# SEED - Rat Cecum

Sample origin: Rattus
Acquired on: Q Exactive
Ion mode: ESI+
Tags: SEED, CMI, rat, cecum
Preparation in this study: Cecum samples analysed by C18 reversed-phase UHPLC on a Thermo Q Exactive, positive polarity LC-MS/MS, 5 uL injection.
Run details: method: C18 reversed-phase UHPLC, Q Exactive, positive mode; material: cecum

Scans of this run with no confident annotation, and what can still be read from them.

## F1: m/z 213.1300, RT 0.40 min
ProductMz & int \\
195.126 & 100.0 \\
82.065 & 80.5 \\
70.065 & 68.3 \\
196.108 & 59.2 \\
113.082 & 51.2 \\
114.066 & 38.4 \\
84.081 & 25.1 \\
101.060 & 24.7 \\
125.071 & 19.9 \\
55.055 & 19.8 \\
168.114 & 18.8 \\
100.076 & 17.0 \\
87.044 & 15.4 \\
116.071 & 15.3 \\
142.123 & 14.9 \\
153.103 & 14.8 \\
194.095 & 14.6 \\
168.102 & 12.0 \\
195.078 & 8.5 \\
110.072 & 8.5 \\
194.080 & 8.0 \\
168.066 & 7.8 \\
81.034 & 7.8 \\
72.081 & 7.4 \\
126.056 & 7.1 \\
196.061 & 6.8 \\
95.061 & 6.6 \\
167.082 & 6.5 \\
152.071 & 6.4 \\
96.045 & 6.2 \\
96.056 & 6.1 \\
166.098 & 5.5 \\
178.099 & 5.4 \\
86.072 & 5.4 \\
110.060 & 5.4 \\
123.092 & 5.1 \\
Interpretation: Low-mass fragments fit 81.034 C5H5O+, 55.055 C4H7+.

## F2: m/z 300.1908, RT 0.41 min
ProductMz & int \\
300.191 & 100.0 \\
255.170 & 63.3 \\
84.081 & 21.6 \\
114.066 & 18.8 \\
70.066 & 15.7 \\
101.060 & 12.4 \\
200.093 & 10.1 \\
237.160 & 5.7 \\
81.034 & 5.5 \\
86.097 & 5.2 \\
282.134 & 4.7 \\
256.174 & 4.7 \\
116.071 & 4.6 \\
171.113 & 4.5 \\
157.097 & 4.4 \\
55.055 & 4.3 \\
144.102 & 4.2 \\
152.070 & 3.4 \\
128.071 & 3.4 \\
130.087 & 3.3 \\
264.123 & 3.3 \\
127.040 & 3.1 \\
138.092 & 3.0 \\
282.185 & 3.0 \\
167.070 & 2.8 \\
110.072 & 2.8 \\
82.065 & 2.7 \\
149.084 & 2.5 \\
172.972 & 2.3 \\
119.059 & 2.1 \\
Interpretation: Neutral losses: CH3NO to 255.170. Low-mass fragments fit 171.113 C8H15N2O2+, 157.097 C7H13N2O2+, 152.070 C8H10NO2+, 144.102 C7H14NO2+, 130.087 C6H12NO2+, 128.071 C6H10NO2+, 116.071 C5H10NO2+, 114.066 C4H8N3O+, 101.060 C5H9O2+, 86.097 C5H12N+, 84.081 C5H10N+, 81.034 C5H5O+, 70.066 C4H8N+.

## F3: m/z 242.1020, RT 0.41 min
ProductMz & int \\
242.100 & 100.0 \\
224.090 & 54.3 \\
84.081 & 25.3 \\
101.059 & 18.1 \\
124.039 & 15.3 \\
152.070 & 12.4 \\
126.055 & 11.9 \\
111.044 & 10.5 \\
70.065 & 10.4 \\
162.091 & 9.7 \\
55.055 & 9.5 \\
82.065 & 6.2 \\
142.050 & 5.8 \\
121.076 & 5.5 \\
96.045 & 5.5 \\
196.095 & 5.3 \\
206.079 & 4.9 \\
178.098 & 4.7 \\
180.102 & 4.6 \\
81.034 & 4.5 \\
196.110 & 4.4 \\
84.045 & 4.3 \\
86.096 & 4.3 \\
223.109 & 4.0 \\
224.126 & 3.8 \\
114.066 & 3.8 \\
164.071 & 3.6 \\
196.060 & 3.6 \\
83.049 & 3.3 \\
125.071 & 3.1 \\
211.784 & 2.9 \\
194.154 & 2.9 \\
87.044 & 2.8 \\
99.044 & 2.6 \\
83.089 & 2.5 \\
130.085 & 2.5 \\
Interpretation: Neutral losses: C6H10O4 to 96.045. Low-mass fragments fit 152.070 C8H10NO2+, 142.050 C6H8NO3+, 126.055 C6H8NO2+, 125.071 C6H9N2O+, 124.039 C6H6NO2+, 121.076 C7H9N2+, 114.066 C4H8N3O+, 111.044 C6H7O2+, 101.059 C5H9O2+, 96.045 C5H6NO+, 87.044 C4H7O2+, 86.096 C5H12N+, 84.081 C5H10N+, 84.045 C4H6NO+, 83.049 C5H7O+, 82.065 C5H8N+, 81.034 C5H5O+, 70.065 C4H8N+, 55.055 C4H7+.

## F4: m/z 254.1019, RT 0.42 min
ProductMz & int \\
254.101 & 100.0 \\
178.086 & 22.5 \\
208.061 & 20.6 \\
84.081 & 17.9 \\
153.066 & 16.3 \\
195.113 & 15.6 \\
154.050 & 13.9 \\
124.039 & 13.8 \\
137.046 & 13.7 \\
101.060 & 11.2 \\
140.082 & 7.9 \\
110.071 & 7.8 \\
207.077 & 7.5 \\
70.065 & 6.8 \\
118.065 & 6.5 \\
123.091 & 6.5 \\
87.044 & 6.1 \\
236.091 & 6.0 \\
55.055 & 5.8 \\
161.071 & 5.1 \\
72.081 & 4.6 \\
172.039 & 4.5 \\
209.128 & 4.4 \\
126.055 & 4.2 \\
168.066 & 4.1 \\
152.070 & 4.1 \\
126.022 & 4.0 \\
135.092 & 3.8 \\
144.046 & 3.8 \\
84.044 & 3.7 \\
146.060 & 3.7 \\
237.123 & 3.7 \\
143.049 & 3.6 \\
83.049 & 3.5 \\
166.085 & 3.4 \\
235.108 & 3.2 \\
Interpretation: Neutral losses: H2O to 236.091, C2H6O to 208.061. Low-mass fragments fit 168.066 C8H10NO3+, 154.050 C7H8NO3+, 137.046 C5H5N4O+, 135.092 C8H11N2+, 126.055 C6H8NO2+, 124.039 C6H6NO2+, 123.091 C7H11N2+, 118.065 C8H8N+, 110.071 C5H8N3+, 101.060 C5H9O2+, 87.044 C4H7O2+, 84.081 C5H10N+, 84.044 C4H6NO+, 83.049 C5H7O+, 72.081 C4H10N+, 70.065 C4H8N+, 55.055 C4H7+.

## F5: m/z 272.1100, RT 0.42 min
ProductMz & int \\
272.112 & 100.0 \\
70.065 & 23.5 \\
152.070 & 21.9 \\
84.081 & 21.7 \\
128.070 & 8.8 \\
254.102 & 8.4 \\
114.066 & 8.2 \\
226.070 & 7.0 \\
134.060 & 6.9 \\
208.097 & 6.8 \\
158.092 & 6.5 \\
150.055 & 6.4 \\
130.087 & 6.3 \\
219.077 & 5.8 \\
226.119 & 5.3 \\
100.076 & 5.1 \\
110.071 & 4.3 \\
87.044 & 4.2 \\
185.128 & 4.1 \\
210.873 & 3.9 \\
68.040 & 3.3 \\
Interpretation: Low-mass fragments fit 128.070 C6H10NO2+, 114.066 C4H8N3O+, 110.071 C5H8N3+, 100.076 C5H10NO+, 87.044 C4H7O2+, 84.081 C5H10N+, 70.065 C4H8N+. Tentative formulas, best first: C10H19NNaO6+, score 0.40.

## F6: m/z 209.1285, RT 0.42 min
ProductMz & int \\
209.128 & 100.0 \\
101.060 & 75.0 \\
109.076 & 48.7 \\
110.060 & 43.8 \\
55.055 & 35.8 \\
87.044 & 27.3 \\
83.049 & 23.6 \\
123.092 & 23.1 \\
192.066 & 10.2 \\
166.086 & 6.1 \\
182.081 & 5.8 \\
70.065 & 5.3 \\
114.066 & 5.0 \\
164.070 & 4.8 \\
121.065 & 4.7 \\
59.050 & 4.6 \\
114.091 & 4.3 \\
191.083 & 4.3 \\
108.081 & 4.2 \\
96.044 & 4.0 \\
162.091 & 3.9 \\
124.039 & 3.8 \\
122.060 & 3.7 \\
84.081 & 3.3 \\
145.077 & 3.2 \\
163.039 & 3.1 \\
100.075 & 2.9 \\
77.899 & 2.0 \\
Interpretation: Best ion formula, uncertain: C11H17N2O2+. Confidence 0.84.
Fragment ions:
55.055 C4H7+
59.050 C3H7O+
70.065 C4H8N+
83.049 C5H7O+
84.081 C5H10N+
87.044 C4H7O2+
96.044 C5H6NO+
101.060 C5H9O2+
108.081 C7H10N+
109.076 C6H9N2+
110.060 C6H8NO+
114.091 C6H12NO+
121.065 C8H9O+
122.060 C7H8NO+
123.092 C7H11N2+
124.039 C6H6NO2+
162.091 C10H12NO+
164.070 C9H10NO2+
166.086 C9H12NO2+
209.128 precursor

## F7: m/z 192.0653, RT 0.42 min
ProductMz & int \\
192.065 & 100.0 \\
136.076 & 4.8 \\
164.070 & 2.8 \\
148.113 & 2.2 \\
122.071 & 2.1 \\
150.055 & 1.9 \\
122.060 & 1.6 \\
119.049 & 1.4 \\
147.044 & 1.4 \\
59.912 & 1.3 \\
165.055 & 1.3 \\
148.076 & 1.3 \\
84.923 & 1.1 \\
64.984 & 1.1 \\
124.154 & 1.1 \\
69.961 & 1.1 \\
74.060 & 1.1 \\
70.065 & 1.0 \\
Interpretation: Best ion formula, uncertain: C10H10NO3+. Confidence 0.80.
Fragment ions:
119.049 C8H7O+
122.060 C7H8NO+
136.076 C8H10NO+
147.044 C9H7O2+
148.076 C9H10NO+
150.055 C8H8NO2+
164.070 C9H10NO2+
165.055 C9H9O3+
192.065 precursor
Possible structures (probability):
3-amino-5-hydroxy-7-methylchromen-2-one, Cc1cc(O)c2cc(N)c(=O)oc2c1 as [M+H]+ 0.09
N-Formyl-tyrosine, O=CNC(Cc1ccc(O)cc1)C(=O)O as [M+H-H2O]+ 0.07
something else 0.84

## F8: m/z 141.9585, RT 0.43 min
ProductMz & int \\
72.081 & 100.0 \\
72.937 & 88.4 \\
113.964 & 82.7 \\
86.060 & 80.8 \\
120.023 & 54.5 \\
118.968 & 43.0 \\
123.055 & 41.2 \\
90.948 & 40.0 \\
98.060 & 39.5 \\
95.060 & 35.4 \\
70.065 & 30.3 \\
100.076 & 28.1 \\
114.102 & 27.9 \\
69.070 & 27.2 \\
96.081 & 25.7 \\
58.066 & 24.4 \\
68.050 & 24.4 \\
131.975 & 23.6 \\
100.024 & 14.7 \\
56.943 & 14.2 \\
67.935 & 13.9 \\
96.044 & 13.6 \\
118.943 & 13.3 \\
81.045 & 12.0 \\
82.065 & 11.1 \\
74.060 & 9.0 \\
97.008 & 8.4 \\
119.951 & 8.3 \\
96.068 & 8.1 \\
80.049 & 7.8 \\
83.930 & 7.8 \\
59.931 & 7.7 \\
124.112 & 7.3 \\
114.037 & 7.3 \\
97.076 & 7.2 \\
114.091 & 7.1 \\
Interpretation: Likely iron adduct ion: FeC3H4NO2+. A better scan would help confirm this. Confidence 0.94.

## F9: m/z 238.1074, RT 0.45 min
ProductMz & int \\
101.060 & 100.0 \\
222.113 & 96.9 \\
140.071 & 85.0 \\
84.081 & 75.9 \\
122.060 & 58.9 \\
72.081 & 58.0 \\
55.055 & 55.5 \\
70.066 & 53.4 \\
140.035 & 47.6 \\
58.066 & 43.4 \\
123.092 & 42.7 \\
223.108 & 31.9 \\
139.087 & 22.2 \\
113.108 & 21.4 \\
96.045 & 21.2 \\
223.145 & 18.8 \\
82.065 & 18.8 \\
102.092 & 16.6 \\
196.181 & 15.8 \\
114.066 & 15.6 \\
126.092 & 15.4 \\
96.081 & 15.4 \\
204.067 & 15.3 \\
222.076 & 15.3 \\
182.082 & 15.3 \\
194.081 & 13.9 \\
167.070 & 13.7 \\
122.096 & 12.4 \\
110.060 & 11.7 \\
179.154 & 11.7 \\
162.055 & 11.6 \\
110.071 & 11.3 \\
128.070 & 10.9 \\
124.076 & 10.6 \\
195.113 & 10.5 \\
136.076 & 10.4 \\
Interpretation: C12H16NO4+; most likely C12H15NO4 as [M+H]+. No structure assigned. A better scan would help confirm this. Confidence 0.83.
Fragment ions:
55.055 C4H7+
58.066 C3H8N+
70.066 C4H8N+
72.081 C4H10N+
82.065 C5H8N+
84.081 C5H10N+
96.045 C5H6NO+
96.081 C6H10N+
101.060 C5H9O2+
102.092 C5H12NO+
110.060 C6H8NO+
122.060 C7H8NO+
122.096 C8H12N+
124.076 C7H10NO+
126.092 C7H12NO+
128.070 C6H10NO2+
136.076 C8H10NO+
140.035 C6H6NO3+
140.071 C7H10NO2+
162.055 C9H8NO2+
167.070 C9H11O3+
182.082 C9H12NO3+
194.081 C10H12NO3+
222.076 C11H12NO4+
Possible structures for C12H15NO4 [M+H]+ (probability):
4-(4-carboxybutylamino)benzoic acid, O=C(O)CCCCNc1ccc(C(=O)O)cc1 0.14
something else 0.86

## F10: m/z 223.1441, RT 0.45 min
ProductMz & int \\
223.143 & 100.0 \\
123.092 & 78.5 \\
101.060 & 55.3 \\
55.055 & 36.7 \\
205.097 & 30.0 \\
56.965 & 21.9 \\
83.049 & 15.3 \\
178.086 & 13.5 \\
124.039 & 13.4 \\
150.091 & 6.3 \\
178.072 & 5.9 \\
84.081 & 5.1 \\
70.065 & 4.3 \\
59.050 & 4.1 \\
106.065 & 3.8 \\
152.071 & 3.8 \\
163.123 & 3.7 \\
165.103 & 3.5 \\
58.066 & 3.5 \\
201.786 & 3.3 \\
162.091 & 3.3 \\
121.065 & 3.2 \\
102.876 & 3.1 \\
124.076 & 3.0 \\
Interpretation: Best ion formula, uncertain: C12H19N2O2+. Confidence 0.64.
Fragment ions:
55.055 C4H7+
58.066 C3H8N+
59.050 C3H7O+
70.065 C4H8N+
83.049 C5H7O+
84.081 C5H10N+
101.060 C5H9O2+
106.065 C7H8N+
121.065 C8H9O+
123.092 C7H11N2+
124.039 C6H6NO2+
150.091 C9H12NO+
152.071 C8H10NO2+
162.091 C10H12NO+
163.123 C10H15N2+
165.103 C9H13N2O+
178.086 C10H12NO2+
223.143 precursor

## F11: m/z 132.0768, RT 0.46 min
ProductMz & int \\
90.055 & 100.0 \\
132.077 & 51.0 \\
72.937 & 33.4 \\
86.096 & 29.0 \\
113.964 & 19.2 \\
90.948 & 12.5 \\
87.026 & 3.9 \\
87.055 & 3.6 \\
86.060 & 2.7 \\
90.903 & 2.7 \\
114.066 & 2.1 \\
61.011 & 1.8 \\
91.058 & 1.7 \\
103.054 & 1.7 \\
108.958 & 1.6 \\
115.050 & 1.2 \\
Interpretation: Likely Creatine, CN(CC(=O)O)C(=N)N (C4H9N3O2, [M+H]+). Confidence 0.87.
Fragment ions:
90.055 C3H8NO2+
132.077 precursor
Possible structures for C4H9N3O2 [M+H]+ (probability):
Creatine, CN(CC(=O)O)C(=N)N 0.87
something else 0.13

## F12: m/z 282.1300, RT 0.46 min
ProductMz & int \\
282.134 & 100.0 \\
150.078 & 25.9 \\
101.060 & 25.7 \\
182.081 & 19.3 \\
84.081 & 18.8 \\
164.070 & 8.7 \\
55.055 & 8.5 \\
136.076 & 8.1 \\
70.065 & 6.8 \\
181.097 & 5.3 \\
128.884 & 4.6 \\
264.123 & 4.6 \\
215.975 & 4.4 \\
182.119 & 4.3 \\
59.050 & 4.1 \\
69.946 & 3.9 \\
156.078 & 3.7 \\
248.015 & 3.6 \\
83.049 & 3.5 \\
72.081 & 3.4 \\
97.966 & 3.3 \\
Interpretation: Low-mass fragments fit 150.078 C6H8N5+, 101.060 C5H9O2+, 84.081 C5H10N+, 83.049 C5H7O+, 72.081 C4H10N+, 70.065 C4H8N+, 59.050 C3H7O+, 55.055 C4H7+.

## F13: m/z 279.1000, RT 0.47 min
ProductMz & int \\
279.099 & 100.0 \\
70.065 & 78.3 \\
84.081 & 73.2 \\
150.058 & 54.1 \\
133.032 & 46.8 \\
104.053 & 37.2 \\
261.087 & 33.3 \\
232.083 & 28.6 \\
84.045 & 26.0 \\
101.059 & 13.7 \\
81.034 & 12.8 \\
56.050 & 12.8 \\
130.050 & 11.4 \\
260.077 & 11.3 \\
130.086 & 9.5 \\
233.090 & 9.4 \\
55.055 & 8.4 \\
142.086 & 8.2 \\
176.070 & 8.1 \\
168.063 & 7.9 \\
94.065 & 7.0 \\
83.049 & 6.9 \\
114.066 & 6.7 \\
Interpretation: Neutral losses: C5H7NO3 to 150.058. Tentative formulas, best first: C10H19N2O5S+, score 0.64. Top candidate: [M+H]+ of C10H18N2O5S. Under C10H19N2O5S+: main product ions: 176.070 C10H10NO2+, 150.058 C5H12NO2S+, 142.086 C7H12NO2+, 133.032 C5H9O2S+, 130.086 C6H12NO2+, 130.050 C5H8NO3+, 104.053 C4H10NS+, 101.059 C5H9O2+, 94.065 C6H8N+, 84.081 C5H10N+, 84.045 C4H6NO+, 83.049 C5H7O+, 81.034 C5H5O+, 70.065 C4H8N+, 56.050 C3H6N+, 55.055 C4H7+. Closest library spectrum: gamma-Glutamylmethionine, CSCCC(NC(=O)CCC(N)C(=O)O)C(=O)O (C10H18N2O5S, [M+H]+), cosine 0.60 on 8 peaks; too weak to name it.

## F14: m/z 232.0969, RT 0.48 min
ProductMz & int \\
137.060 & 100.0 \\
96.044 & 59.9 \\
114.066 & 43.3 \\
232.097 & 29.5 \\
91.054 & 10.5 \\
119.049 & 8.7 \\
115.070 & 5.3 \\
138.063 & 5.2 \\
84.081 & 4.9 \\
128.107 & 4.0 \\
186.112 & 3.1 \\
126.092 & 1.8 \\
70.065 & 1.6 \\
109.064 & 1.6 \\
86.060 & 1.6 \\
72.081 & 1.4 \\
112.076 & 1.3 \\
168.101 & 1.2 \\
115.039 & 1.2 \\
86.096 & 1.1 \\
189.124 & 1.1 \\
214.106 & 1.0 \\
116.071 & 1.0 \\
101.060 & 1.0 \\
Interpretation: Best ion formula, uncertain: C13H14NO3+. Confidence 0.58.
Fragment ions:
84.081 C5H10N+
91.054 C7H7+
96.044 C5H6NO+
119.049 C8H7O+
137.060 C8H9O2+
232.097 precursor
Possible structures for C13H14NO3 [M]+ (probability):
Oc1ccc[n+](CCc2ccc(O)c(O)c2)c1 (in silico) 0.18
something else 0.82

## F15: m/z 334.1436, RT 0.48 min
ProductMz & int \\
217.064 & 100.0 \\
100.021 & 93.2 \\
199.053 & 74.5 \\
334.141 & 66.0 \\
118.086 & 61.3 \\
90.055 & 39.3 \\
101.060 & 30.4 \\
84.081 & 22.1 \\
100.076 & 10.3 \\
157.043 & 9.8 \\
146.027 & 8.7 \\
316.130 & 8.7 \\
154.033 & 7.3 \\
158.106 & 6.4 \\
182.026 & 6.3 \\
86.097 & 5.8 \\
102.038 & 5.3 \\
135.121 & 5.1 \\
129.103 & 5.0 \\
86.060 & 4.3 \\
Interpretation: Low-mass fragments fit 118.086 C5H12NO2+, 101.060 C5H9O2+, 100.076 C5H10NO+, 90.055 C3H8NO2+, 86.097 C5H12N+, 84.081 C5H10N+.

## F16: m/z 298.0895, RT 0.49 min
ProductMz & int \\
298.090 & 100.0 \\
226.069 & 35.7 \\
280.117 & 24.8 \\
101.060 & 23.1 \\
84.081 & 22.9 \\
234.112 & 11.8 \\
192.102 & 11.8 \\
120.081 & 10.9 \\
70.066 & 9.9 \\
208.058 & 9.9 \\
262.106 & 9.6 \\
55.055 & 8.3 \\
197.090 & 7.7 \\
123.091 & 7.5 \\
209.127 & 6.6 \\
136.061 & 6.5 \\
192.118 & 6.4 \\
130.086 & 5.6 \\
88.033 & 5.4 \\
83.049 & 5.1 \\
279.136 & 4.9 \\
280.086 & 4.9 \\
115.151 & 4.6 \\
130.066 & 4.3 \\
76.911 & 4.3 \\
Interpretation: C11H17NNaO7+; most likely C11H17NO7 as [M+Na]+. No structure assigned. A better scan would help confirm this. Confidence 0.92.
Fragment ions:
55.055 C4H7+
70.066 C4H8N+
83.049 C5H7O+
84.081 C5H10N+
101.060 C5H9O2+
120.081 C8H10N+
130.066 C9H8N+
130.086 C6H12NO2+
136.061 C4H10NO4+
208.058 C8H11NNaO4+
226.069 C8H13NNaO5+
298.090 precursor
Possible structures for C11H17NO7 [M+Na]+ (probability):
CC(O)=NC1C2OCC(O2)C(O)C1OC(C)C(=O)O 0.43
CC(=O)NC1C2COC(O2)C(O)C1OC(C)C(=O)O 0.04
something else 0.53
